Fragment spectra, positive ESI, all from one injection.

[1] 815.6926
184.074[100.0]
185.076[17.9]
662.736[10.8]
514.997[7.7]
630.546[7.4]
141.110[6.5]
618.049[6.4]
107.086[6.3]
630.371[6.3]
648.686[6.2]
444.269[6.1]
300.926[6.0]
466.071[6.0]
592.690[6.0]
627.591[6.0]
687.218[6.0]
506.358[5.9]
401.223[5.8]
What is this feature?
Probably SM 42:1;O2, C47H95N2O6P, as [M+H]+. Confidence 0.76. RT = 723 s.
Fragment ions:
- m/z 107.086 C8H11+
- m/z 506.358 C26H53NO6P+

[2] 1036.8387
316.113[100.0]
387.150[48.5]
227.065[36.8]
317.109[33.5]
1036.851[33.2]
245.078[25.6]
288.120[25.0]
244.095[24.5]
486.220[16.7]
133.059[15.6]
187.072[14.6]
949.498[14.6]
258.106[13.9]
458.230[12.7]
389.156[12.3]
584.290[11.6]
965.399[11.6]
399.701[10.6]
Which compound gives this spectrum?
Unassigned. RT = 226 s

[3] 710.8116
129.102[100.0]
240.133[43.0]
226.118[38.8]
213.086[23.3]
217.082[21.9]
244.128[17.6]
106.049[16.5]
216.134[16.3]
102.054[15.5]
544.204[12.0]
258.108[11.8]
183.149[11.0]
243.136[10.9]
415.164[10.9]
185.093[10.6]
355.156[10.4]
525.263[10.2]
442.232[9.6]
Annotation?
Low-mass fragments fit 106.049 C3H8NO3+, 102.054 C4H8NO2+. RT = 219 s

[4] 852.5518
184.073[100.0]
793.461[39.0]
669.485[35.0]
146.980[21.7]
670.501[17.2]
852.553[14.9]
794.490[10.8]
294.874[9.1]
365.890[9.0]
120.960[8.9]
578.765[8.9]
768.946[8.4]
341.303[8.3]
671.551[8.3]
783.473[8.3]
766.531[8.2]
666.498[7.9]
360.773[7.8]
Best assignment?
A weak lead: PC 42:10;O, C50H80NO9P, [M+H-H2O]+. Confidence 0.59. RT = 776 s.
Fragment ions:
- m/z 341.303 C21H41O3+
- m/z 794.490 C47H71O8P+•
- m/z 852.553 C50H79NO8P+ precursor

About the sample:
Organism or sample type: Mus musculus
Instrument: maXis
Preparation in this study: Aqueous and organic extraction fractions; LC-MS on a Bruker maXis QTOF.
Sample metadata: extract: aqueous
Title: Mouse dataset
